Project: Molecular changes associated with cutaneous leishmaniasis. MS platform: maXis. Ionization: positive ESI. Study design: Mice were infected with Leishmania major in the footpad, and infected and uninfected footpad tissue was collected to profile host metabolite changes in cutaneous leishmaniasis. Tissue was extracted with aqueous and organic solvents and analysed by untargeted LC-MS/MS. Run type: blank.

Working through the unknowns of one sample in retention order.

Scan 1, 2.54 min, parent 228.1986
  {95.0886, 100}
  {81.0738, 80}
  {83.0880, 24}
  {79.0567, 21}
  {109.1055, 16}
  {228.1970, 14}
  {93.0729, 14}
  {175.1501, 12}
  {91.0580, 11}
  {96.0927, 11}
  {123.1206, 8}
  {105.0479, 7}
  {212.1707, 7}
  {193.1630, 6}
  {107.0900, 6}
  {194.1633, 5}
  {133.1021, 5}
Ion formula C13H26NO2+; adduct and structure open. A better scan would help confirm this. Some main peaks are unassigned, so the spectrum may be mixed.

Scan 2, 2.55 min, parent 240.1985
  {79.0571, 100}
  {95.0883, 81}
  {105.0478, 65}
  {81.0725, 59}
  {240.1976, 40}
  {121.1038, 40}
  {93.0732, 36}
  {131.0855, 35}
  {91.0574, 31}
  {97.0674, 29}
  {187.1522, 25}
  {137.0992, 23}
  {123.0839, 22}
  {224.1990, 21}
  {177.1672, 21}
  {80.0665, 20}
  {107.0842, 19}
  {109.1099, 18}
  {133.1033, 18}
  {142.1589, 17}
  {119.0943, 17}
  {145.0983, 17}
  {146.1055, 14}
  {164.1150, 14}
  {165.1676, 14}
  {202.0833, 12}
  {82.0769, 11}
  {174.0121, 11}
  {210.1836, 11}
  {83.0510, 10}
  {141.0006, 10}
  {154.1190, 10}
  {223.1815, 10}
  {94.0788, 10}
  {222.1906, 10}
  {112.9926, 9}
Ion formula probably C14H26NO2+. A better scan would help confirm this. Some main peaks are unassigned, so the spectrum may be mixed.

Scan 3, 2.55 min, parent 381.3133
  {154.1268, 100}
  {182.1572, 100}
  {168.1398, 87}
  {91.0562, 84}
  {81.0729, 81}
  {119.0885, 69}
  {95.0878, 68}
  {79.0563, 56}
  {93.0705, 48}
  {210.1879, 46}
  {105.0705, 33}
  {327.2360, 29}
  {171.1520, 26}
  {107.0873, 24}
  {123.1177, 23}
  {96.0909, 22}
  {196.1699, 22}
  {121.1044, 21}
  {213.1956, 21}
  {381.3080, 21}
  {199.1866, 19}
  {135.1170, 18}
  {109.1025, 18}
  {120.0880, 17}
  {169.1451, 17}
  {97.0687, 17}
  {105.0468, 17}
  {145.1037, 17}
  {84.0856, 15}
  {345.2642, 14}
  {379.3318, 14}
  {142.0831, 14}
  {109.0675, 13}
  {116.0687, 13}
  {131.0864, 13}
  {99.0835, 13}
Ion formula probably C22H41N2O3+. A better scan would help confirm this. Some main peaks are unassigned, so the spectrum may be mixed.

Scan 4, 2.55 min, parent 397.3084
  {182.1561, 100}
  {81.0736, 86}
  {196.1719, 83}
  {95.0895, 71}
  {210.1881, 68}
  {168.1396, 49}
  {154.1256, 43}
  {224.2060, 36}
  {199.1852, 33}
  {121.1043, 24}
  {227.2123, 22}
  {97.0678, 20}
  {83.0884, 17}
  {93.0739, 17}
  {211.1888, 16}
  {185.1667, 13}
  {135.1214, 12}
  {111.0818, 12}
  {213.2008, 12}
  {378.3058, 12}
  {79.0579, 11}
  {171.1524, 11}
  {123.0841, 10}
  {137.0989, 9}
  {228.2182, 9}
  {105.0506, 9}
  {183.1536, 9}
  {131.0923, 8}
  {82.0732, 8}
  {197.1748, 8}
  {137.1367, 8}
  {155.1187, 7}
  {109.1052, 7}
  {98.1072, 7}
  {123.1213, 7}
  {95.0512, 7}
Ion formula probably C22H41N2O4+. Some main peaks are unassigned, so the spectrum may be mixed.

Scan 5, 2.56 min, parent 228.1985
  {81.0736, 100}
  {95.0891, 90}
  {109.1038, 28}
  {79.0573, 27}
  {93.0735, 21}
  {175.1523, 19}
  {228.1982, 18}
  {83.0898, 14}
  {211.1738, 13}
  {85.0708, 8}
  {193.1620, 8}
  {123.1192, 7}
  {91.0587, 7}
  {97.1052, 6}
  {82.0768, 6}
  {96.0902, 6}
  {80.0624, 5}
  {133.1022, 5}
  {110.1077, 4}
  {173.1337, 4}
Ion formula C13H26NO2+; adduct and structure open. A better scan would help confirm this. Some main peaks are unassigned, so the spectrum may be mixed.

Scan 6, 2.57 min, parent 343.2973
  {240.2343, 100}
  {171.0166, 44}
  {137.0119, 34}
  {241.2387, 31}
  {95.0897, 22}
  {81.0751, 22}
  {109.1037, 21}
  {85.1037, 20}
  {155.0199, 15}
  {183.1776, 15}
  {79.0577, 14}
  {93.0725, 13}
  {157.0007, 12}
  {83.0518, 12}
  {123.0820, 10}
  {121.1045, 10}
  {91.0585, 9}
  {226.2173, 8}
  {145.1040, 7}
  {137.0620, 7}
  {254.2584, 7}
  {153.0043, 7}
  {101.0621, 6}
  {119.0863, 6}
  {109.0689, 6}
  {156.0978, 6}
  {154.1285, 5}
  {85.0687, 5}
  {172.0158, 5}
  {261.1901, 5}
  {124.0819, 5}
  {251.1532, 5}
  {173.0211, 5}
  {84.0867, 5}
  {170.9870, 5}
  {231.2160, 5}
Ion formula probably C19H39N2O3+. Some main peaks are unassigned, so the spectrum may be mixed.

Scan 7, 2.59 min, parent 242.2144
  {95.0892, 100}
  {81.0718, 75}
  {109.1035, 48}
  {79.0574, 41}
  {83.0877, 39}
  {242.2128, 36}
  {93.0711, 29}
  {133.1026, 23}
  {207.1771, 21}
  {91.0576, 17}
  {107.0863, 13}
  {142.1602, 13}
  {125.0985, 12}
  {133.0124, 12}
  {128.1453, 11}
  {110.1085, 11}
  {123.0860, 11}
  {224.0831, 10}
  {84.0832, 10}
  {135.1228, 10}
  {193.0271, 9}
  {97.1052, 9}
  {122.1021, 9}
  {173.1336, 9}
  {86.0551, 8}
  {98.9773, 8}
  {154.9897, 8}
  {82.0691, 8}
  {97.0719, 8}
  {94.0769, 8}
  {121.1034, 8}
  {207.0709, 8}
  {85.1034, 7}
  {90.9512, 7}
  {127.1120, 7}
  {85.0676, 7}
Ion formula C14H28NO2+; adduct and structure open. A better scan would help confirm this. Some main peaks are unassigned, so the spectrum may be mixed.

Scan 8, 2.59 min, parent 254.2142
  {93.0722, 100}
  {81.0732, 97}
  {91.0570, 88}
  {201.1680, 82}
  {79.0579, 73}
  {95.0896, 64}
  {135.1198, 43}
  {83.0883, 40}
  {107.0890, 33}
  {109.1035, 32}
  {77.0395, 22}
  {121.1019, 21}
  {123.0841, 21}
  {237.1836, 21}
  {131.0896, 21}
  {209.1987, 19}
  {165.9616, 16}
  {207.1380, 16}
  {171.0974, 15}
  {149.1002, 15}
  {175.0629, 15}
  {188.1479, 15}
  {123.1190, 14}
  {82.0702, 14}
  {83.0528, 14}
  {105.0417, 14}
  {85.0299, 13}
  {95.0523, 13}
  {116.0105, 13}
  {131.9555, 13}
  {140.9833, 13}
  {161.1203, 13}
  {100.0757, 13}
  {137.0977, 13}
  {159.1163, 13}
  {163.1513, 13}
Ion formula probably C15H28NO2+. A better scan would help confirm this. Some main peaks are unassigned, so the spectrum may be mixed.

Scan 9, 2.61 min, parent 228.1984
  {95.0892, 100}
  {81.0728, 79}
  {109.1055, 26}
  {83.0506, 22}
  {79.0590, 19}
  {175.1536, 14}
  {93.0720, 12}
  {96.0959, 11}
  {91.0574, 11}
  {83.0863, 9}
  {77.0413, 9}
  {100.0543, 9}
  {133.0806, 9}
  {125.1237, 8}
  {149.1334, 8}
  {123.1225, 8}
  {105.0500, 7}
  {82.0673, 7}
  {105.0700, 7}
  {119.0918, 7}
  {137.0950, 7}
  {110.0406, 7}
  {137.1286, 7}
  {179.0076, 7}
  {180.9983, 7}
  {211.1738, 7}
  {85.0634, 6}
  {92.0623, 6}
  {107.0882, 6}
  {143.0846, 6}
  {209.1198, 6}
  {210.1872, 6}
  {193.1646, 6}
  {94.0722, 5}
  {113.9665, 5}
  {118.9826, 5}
Ion formula probably C13H26NO2+. A better scan would help confirm this. Some main peaks are unassigned, so the spectrum may be mixed.

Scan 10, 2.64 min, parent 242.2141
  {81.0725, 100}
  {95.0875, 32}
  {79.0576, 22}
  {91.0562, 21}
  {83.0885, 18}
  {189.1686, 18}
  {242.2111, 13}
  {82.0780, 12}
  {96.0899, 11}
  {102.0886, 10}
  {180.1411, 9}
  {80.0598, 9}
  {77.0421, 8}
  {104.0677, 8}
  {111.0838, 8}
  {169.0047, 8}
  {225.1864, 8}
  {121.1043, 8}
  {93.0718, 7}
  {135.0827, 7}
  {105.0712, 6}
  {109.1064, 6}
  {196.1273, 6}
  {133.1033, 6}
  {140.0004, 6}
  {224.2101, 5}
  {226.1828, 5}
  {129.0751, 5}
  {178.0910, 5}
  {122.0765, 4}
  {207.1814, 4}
Ion formula C14H28NO2+; adduct and structure open. Some main peaks are unassigned, so the spectrum may be mixed.

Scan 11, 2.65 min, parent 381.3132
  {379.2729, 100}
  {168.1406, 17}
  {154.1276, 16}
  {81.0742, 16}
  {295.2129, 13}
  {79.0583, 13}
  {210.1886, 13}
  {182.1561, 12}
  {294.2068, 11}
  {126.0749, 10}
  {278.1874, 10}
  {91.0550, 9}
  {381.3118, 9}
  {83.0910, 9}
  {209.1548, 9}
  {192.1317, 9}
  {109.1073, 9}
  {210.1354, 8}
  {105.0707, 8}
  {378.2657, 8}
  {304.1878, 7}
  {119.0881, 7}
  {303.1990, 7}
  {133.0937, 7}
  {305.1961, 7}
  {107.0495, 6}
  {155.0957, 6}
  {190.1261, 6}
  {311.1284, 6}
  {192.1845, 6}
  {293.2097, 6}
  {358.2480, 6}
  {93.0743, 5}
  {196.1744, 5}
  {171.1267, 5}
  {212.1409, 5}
Ion formula probably C22H41N2O3+. A better scan would help confirm this. Some main peaks are unassigned, so the spectrum may be mixed.

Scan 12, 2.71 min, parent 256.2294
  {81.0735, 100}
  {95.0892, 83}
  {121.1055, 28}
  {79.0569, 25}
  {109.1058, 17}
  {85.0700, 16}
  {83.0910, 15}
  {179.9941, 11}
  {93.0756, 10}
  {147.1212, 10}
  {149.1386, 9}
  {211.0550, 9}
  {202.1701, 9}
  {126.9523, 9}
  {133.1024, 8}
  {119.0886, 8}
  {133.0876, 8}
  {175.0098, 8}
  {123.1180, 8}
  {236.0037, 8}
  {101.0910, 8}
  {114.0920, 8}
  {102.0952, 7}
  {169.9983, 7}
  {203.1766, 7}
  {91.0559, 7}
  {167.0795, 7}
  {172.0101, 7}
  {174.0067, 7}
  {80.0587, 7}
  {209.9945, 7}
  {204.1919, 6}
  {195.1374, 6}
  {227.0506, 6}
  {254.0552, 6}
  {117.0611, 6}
Ion formula probably C15H30NO2+. A better scan would help confirm this. Some main peaks are unassigned, so the spectrum may be mixed.

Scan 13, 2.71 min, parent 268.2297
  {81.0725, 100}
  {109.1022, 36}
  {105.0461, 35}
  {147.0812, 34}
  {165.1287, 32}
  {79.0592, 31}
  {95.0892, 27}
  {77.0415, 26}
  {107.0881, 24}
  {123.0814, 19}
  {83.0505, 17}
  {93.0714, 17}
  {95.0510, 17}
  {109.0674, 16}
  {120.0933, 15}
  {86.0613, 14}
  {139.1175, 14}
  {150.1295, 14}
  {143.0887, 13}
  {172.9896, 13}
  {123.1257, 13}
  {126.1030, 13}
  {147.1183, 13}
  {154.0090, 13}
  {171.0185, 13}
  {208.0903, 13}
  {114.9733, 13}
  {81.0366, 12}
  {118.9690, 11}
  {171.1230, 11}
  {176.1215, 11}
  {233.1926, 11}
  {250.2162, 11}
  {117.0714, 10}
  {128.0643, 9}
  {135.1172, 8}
Losses from the precursor: H2O + NH3 to 233.1926. No formula scored well. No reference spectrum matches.

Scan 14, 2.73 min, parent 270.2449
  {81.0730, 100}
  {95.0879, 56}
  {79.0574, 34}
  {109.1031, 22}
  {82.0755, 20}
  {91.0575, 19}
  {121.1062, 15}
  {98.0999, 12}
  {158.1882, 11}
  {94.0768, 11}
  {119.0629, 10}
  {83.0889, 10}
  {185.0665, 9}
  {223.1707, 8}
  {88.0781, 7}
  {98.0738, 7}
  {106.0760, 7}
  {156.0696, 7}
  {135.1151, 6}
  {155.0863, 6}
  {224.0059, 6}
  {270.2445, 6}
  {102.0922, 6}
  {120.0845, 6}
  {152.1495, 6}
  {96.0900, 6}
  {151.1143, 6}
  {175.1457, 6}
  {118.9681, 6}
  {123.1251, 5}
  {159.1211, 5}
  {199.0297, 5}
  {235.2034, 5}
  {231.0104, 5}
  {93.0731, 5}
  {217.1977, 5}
Ion formula probably C16H32NO2+. A better scan would help confirm this. Some main peaks are unassigned, so the spectrum may be mixed.

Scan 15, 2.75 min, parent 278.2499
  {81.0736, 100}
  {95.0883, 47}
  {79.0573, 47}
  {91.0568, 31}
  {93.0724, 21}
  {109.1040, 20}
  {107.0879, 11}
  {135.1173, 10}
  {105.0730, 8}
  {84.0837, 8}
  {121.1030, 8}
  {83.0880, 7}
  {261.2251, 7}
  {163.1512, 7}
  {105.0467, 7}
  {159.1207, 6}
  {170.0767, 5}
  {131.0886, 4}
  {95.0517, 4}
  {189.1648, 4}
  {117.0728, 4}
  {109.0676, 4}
Ion formula C18H32NO+; adduct and structure open. Some main peaks are unassigned, so the spectrum may be mixed.
